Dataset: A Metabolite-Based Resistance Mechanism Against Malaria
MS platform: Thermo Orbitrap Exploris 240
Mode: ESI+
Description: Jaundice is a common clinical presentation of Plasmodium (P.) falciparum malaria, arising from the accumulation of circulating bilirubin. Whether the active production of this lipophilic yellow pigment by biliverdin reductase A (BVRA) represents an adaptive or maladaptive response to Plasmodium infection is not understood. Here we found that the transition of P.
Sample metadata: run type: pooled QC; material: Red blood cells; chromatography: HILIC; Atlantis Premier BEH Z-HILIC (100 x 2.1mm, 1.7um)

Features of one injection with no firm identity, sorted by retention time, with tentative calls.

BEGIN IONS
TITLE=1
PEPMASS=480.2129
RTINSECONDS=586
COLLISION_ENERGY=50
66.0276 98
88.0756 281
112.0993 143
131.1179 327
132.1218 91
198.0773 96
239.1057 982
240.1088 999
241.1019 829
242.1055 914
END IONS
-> No annotation. The spectrum may be mixed.

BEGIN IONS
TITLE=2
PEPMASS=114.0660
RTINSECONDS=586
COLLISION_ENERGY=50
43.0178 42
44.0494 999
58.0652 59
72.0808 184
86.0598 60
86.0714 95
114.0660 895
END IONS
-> [M+H]+ of C4H7N3O, probably Creatinine, CN1CC(=O)NC1=N. Likely class: Carboxylic acids and derivatives. Estimated probability 0.87.
Candidates for C4H7N3O [M+H]+, with the chance of each: Creatinine, CN1CC(=O)NC1=N 87%; other 13%
Fragment ions: 43.0178 C2H3O+ (C2H5N3 lost); 44.0494 C2H6N+ (C2H2N2O lost); 58.0652 C3H8N+ (CN2O lost); 86.0714 C3H8N3+ (CO lost); 114.0660 C4H8N3O+ (precursor)

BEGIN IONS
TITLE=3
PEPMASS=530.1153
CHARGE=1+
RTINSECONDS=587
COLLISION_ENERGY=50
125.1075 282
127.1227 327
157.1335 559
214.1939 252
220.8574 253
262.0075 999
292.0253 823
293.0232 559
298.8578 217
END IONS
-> Unknown.

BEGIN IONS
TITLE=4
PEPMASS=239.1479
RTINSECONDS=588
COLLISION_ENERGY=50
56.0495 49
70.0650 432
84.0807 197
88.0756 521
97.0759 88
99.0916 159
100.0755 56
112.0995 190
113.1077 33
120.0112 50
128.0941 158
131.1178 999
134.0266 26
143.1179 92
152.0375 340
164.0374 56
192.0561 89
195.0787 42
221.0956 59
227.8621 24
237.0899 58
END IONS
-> No annotation. The spectrum may be mixed.

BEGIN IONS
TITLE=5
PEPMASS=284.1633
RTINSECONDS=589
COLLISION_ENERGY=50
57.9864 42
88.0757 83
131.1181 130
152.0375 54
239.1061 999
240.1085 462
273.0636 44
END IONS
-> Precursor loses C2H7N to 239.1061.

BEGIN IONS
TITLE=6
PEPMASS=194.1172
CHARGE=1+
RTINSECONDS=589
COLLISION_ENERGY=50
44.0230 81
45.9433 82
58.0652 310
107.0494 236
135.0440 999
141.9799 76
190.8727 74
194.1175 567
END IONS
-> Precursor loses C3H9N to 135.0440.

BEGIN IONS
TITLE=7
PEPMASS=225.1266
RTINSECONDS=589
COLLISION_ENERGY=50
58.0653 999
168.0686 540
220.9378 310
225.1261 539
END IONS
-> Likely formula C8H20N2O3S ([M+H]+, ion C8H21N2O3S+). Estimated probability 0.71.
Fragment ions: 58.0653 C3H8N+ (C5H13NO3S lost); 168.0686 C5H14NO3S+ (C3H7N lost); 225.1261 C8H21N2O3S+ (precursor)

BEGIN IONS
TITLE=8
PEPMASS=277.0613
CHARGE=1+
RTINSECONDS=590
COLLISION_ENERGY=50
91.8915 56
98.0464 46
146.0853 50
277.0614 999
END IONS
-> The ion is C8H18KN2O4S+. Another ion of the same compound would help confirm this.

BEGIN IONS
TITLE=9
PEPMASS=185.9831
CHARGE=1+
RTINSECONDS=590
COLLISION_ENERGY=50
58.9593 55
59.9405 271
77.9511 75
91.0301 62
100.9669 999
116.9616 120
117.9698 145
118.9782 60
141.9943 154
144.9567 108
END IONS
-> Likely inorganic or metal-containing ion. Estimated probability 0.80.

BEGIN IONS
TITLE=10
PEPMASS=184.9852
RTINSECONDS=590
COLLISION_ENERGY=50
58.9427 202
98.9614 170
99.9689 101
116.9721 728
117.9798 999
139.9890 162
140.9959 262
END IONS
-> Likely inorganic or metal-containing ion. Estimated probability 0.80.

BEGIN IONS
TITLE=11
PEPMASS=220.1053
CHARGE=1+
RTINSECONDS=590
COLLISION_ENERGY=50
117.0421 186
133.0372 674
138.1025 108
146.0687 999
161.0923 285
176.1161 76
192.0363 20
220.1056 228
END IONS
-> Tentatively Hercynine, C[N+](C)(C)C(Cc1cnc[nH]1)C(=O)[O-] (C9H15N3O2, [M+Na]+). Likely class: Carboxylic acids and derivatives. Estimated probability 0.58.
Candidates for C9H15N3O2 [M+Na]+, with the chance of each: Hercynine, C[N+](C)(C)C(Cc1cnc[nH]1)C(=O)[O-] 58%; other 42%
Fragment ions: 117.0421 C5H6N2Na+ (C4H9NO2 lost); 133.0372 C5H6N2NaO+ (C4H9NO lost); 138.1025 C7H12N3+ (C2H3NaO2 lost); 146.0687 C6H9N3Na+ (C3H6O2 lost); 176.1161 C8H15N3Na+ (CO2 lost); 220.1056 C9H15N3NaO2+ (precursor)

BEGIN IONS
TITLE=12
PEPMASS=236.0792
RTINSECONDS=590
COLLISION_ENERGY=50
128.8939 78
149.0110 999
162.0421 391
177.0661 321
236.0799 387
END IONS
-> Tentatively Hercynine, C[N+](C)(C)C(Cc1cnc[nH]1)C(=O)[O-] (C9H15N3O2, [M+K]+). Likely class: Carboxylic acids and derivatives. Another ion of the same compound would help confirm this. Estimated probability 0.65.
Fragment ions: 149.0110 C5H6KN2O+ (C4H9NO lost); 162.0421 C6H9KN3+ (C3H6O2 lost); 236.0799 C9H15KN3O2+ (precursor)

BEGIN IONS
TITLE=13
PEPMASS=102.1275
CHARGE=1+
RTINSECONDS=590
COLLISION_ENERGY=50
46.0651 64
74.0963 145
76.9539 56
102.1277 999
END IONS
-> Likely formula C6H15N ([M+H]+, ion C6H16N+). Likely class: Organonitrogen compounds. Estimated probability 0.84.
Candidates for C6H15N [M+H]+, with the chance of each: Triethylamine, CCN(CC)CC 48%; hexylamine, CCCCCCN 6%; other 46%
Fragment ions: 46.0651 C2H8N+ (C4H8 lost); 74.0963 C4H12N+ (C2H4 lost); 102.1277 C6H16N+ (precursor)

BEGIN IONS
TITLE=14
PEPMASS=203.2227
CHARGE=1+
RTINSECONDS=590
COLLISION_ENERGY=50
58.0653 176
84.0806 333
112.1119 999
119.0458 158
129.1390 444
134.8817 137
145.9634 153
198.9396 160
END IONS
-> The ion is C10H27N4+. This scan alone may not settle the call. Much of the strong signal is not assigned to this ion.

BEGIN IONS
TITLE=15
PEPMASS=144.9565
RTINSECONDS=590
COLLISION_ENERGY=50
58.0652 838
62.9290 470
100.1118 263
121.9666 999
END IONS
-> Likely inorganic or metal-containing ion. Estimated probability 0.80.
